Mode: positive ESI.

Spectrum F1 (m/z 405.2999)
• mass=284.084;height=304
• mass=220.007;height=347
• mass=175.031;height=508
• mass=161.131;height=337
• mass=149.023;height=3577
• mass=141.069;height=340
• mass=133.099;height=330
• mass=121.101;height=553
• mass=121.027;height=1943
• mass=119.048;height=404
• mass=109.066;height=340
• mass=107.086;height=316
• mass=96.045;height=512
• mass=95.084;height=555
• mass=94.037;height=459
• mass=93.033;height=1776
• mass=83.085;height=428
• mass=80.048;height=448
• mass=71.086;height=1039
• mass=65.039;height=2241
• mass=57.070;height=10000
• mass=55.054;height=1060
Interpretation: Ion C25H41O4+, likely [M+H]+ of C25H40O4; structure open. Likely class: Benzene and substituted derivatives. Elutes at 9.1 min.
Possible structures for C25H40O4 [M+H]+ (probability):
  15% CC(C)CCCCCCOC(=O)c1ccccc1C(=O)OCCCCCC(C)C
  5% 2-O-(7-methyloctyl) 1-O-octyl benzene-1,2-dicarboxylate, CCCCCCCCOC(=O)c1ccccc1C(=O)OCCCCCCC(C)C
  80% something else
Peak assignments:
  149.023 C8H5O3+
  121.101 C9H13+
  121.027 C7H5O2+
  119.048 C8H7O+
  95.084 C7H11+
  93.033 C6H5O+
  83.085 C6H11+
  71.086 C5H11+
  65.039 C5H5+
  57.070 C4H9+
  55.054 C4H7+

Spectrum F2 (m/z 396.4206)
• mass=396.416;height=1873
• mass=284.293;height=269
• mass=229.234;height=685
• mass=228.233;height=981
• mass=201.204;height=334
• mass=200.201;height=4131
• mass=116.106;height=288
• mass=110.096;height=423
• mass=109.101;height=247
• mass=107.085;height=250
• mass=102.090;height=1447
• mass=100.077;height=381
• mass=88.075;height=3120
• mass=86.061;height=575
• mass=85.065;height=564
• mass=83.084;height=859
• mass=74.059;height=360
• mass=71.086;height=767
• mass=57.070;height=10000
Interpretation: Ion C26H54NO+, likely [M+H]+ of C26H53NO; structure open. Likely class: Fatty Acyls. A better scan would help confirm this. Elutes at 10.6 min.
Possible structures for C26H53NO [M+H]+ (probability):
  29% Hexacosanamide, CCCCCCCCCCCCCCCCCCCCCCCCCC(N)=O
  71% something else
Peak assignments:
  396.416 C26H54NO+ precursor
  200.201 C12H26NO+
  110.096 C7H12N+
  102.090 C5H12NO+
  88.075 C4H10NO+
  85.065 C5H9O+
  83.084 C6H11+
  71.086 C5H11+
  57.070 C4H9+

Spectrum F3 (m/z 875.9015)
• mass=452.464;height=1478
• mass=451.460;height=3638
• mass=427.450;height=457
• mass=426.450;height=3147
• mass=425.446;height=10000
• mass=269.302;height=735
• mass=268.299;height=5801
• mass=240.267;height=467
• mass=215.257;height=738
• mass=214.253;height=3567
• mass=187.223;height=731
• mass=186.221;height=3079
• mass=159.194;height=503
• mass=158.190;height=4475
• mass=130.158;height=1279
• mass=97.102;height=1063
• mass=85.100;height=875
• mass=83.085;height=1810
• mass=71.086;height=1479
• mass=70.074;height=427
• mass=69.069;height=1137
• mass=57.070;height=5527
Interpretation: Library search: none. Formula: undetermined. Low-mass fragments fit 158.190 C10H24N+, 130.158 C8H20N+, 85.100 C6H13+, 83.085 C6H11+, 71.086 C5H11+, 69.069 C5H9+, 57.070 C4H9+. Elutes at 10.8 min.

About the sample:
Organism: Tunicata
MS platform: 6545 Q-TOF LC/MS
Preparation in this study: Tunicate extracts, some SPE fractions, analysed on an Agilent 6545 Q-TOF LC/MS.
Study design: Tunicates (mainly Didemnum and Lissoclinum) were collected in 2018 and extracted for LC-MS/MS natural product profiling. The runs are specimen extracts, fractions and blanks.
Material: tunicate
Method: Agilent 6545 Q-TOF LC/MS
Study: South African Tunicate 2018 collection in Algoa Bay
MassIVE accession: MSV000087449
